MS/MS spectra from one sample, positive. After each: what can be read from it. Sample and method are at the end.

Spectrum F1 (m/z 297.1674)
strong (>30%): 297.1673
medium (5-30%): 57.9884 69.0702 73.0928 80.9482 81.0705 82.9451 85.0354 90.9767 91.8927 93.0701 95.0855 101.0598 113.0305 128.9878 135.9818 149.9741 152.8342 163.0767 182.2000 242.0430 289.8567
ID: Composition C14H26NaO5+; not identified further. Another ion of the same compound would help confirm this. Eluted at 4.0 min.

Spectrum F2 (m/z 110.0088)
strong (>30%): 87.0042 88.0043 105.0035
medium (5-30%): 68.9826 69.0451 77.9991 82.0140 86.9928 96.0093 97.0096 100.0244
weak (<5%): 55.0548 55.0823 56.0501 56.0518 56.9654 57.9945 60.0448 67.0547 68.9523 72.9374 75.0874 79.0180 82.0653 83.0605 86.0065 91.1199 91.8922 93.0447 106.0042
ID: Likely magnesium adduct ion: MgC3H4NO2+. A better scan would help confirm this. Eluted at 4.0 min.

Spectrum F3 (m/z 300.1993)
strong (>30%): 81.0702 [C6H9+] 93.0700 [C7H9+] 95.0857 [C7H11+] 107.0856 [C8H11+] 109.1013 [C8H13+] 133.1014 [C10H13+] 151.1120 [C10H15O+] 163.1482 [C12H19+] 215.1281 283.1733 [C16H27O2S+ loss of NH3] 283.1906
medium (5-30%): 67.0546 [C5H7+] 69.0703 [C5H9+] 73.0400 79.0544 [C6H7+] 80.9479 83.0857 [C6H11+] 89.0597 91.0544 [C7H7+] 91.8917 97.1014 [C7H13+] 109.0650 [C7H9O+] 121.1012 [C9H13+] 123.0805 [C8H11O+] 123.1168 [C9H15+] 139.0756 [C8H11O2+] 153.0910 [C9H13O2+] 161.0962 [C11H13O+] 161.1323 [C12H17+] 164.1516 177.1637 [C13H21+] 179.1068 [C11H15O2+] 187.1479 [C14H19+] 197.1173 269.2583 284.1765
ID: Composition C16H30NO2S+; not identified further. A better scan would help confirm this. Eluted at 4.0 min.

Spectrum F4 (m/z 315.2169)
strong (>30%): 149.0599 [C9H9O2+]
medium (5-30%): 69.0703 [C5H9+] 97.1013 [C7H13+] 105.0336 [C7H5O+] 125.0962 [C8H13O+] 150.0633 171.1017 [C9H15O3+] 189.1122 [C9H17O4+] 229.1437 [C12H21O4+ loss of C5H10O] 315.2170 [precursor]
weak (<5%): 55.0548 67.0546 81.0701 83.0857 [C6H11+] 97.0648 107.0856 [C8H11+] 109.1013 111.0805 135.0803 193.1224 211.1332 257.1755 [C14H25O4+ loss of C3H6O]
ID: Ion formula probably C17H31O5+. Another ion of the same compound would help confirm this. Eluted at 4.0 min.

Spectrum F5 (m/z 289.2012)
strong (>30%): 69.0702 [C5H9+] 121.1013 [C9H13+] 139.1119 [C9H15O+] 203.1279 [C10H19O4+ loss of C5H10O] 271.1906 [C15H27O4+ loss of H2O]
medium (5-30%): 81.0701 [C6H9+] 93.0700 [C7H9+] 95.0856 [C7H11+] 97.0649 [C6H9O+] 97.1013 [C7H13+] 111.1170 [C8H15+] 140.1152 149.0963 [C10H13O+] 185.1174 [C10H17O3+] 204.1313 272.1940
weak (<5%): 55.0548 67.0546 70.0736 79.0545 83.0493 107.0856 122.1047 131.0857 157.1226 167.1067 186.1207 235.1696 [C15H23O2+ loss of 3 H2O] 253.1801 [C15H25O3+ loss of 2 H2O]
ID: Tentatively neopentyl glycol sebacate, CC(C)(CO)COC(=O)CCCCCCCCC(=O)O (C15H28O5, [M+H]+). Eluted at 4.0 min.
Possible structures for C15H28O5 [M+H]+ (probability): neopentyl glycol sebacate, CC(C)(CO)COC(=O)CCCCCCCCC(=O)O (0.51); 10-(5-hydroxypentoxy)-10-oxodecanoic acid, O=C(O)CCCCCCCCC(=O)OCCCCCO (0.04); 10-(4-hydroxypentoxy)-10-oxodecanoic acid, CC(O)CCCOC(=O)CCCCCCCCC(=O)O (0.04); something else (0.41)

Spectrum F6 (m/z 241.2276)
strong (>30%): 73.0400 [C2H5N2O+] 241.2277 [precursor]
medium (5-30%): 61.0401 69.0702 [C5H9+] 83.0857 [C6H11+] 97.1013 [C7H13+] 111.1168 [C8H15+] 198.2216 [C13H28N+ loss of HNCO]
weak (<5%): 55.0547 [C4H7+] 57.0704 [C4H9+] 58.0655 71.0858 74.0433 81.0700 85.1013 90.9768 95.0856 109.1014 [C8H13+] 125.1325 131.9741 159.9692 161.1326 175.0961 181.1337
ID: C14H29N2O+; most likely C14H28N2O as [M+H]+. No structure assigned. Eluted at 4.0 min.
Possible structures for C14H28N2O [M+H]+ (probability): 4-undecylimidazolidin-2-one, CCCCCCCCCCCC1CNC(=O)N1 (0.08); 5,5-dipentyl-1,3-diazinan-2-one, CCCCCC1(CCCCC)CNC(=O)NC1 (0.07); 4,5,6-tri(propan-2-yl)-1,3-diazepan-2-one, CC(C)C1CNC(=O)NC(C(C)C)C1C(C)C (0.04); CCCCCC1(CCCCC)CCNC(=O)N1 (in silico) (0.03); something else (0.78)

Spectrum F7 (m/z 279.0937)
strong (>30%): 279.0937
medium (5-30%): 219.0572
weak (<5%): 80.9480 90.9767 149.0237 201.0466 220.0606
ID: Ion formula probably C18H16OP+. Eluted at 4.0 min.

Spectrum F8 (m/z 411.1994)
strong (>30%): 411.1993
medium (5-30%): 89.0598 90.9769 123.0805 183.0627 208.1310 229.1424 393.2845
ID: Composition C19H32NaO8+; not identified further. A better scan would help confirm this. Eluted at 4.0 min.

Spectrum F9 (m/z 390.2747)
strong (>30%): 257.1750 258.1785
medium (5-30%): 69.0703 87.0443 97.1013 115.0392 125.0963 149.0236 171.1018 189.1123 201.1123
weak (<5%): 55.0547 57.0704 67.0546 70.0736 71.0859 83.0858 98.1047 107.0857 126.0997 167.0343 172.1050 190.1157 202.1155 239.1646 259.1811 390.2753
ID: Ion formula probably C22H36N3O3+. Another ion of the same compound would help confirm this. Eluted at 4.1 min.

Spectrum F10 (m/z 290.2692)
strong (>30%): 290.2693 [precursor]
medium (5-30%): 74.0604 [C3H8NO+] 88.0759 [C4H10NO+] 122.0812 [C4H12NO3+] 242.2482 [C15H32NO+ loss of CH4O2] 243.2514
weak (<5%): 56.0500 [C3H6N+] 57.0704 [C4H9+] 58.0656 [C3H8N+] 68.0499 [C4H6N+] 70.9799 71.0495 [C4H7O+] 71.0859 [C5H11+] 85.1013 [C6H13+] 90.9767 91.8905 97.1013 [C7H13+] 97.1340 118.0866 [C5H12NO2+] 121.1013 [C9H13+] 121.8815 135.0554 169.0856 189.1120 242.0105 257.1740 272.2600
ID: C16H36NO3+; most likely C16H35NO3 as [M+H]+. No structure assigned. Eluted at 4.1 min.
Possible structures for C16H35NO3 [M+H]+ (probability): N,N-bis(2-hydroxyethyl)dodecan-1-amine oxide, CCCCCCCCCCCC[N+]([O-])(CCO)CCO (0.49); something else (0.51)

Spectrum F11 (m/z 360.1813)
strong (>30%): 105.0336 [C7H5O+] 163.0756 [C10H11O2+]
medium (5-30%): 164.0790
weak (<5%): 95.0856 123.0807 151.0758 187.0969 325.2013
ID: Tentatively Di(propylene glycol) dibenzoate, CC(COCC(C)OC(=O)c1ccccc1)OC(=O)c1ccccc1 (C20H22O5, [M+NH4]+). Eluted at 4.2 min.
Possible structures for C20H22O5 [M+NH4]+ (probability): Di(propylene glycol) dibenzoate, CC(COCC(C)OC(=O)c1ccccc1)OC(=O)c1ccccc1 (0.62); 2-(2-benzoyloxypropoxy)propyl benzoate, CC(COC(=O)c1ccccc1)OCC(C)OC(=O)c1ccccc1 (0.14); 2-(1-benzoyloxypropan-2-yloxy)propyl benzoate, CC(COC(=O)c1ccccc1)OC(C)COC(=O)c1ccccc1 (0.06); 3-(3-benzoyloxypropoxy)propyl benzoate, O=C(OCCCOCCCOC(=O)c1ccccc1)c1ccccc1 (0.04); something else (0.14)

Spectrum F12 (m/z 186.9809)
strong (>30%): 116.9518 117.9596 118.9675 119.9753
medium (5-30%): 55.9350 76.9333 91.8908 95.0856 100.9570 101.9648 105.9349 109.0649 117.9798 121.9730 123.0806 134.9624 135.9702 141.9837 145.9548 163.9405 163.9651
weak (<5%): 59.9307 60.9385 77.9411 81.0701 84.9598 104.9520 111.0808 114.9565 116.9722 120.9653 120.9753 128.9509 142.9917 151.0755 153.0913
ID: Reads as inorganic or metal-containing ion. Eluted at 4.2 min.

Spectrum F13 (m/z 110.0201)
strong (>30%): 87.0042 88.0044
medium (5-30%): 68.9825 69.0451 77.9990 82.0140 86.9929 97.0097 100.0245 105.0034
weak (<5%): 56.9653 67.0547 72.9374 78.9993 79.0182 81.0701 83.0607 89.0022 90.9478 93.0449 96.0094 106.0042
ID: Likely magnesium adduct ion: MgC2H4N3O+. Eluted at 4.2 min.

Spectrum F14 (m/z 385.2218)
strong (>30%): 69.0703 [C5H9+] 125.0963 [C8H13O+] 257.1750 [C14H25O4+]
medium (5-30%): 55.0548 [C4H7+] 83.0857 [C6H11+] 97.1013 [C7H13+] 107.0856 [C8H11+] 111.0442 [C6H7O2+] 129.0546 [C6H9O3+] 171.1017 [C9H15O3+] 189.1122 [C9H17O4+] 215.1282 [C11H19O4+] 239.1646 [C14H23O3+] 258.1786 385.2229 [precursor]
weak (<5%): 67.0547 [C5H7+] 69.0339 70.0737 79.0545 81.0702 83.0493 [C5H7O+] 90.9767 98.1048 101.0599 [C5H9O2+] 126.0996 135.0807 143.1070 147.0654 153.0911 190.1156 221.1539 [C14H21O2+] 240.1675
ID: Ion formula probably C20H33O7+. Another ion of the same compound would help confirm this. Eluted at 4.2 min.

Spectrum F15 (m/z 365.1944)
strong (>30%): 365.1938 [precursor]
medium (5-30%): 90.9767 91.8912 209.0787 [C9H14NaO4+] 211.0943 [C9H16NaO4+]
weak (<5%): 59.0781 80.9481 100.1238 110.0522 177.0890 [C9H14NaO2+] 220.9348
ID: C18H30NaO6+; most likely C18H30O6 as [M+Na]+. No structure assigned. Another ion of the same compound would help confirm this. Eluted at 4.3 min.

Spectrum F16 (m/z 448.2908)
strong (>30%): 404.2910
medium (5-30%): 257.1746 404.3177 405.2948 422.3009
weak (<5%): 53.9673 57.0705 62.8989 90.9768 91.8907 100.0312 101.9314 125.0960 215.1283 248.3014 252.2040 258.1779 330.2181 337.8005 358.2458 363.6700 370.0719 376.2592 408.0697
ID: Ion formula probably C22H42NO8+. A better scan would help confirm this. Much of the strong signal is not assigned to this ion. Eluted at 4.3 min.

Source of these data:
Source: Mus musculus
Instrument: Q Exactive
This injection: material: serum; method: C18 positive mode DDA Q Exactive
Dataset: Maternal Infant Mouse Antibiotics
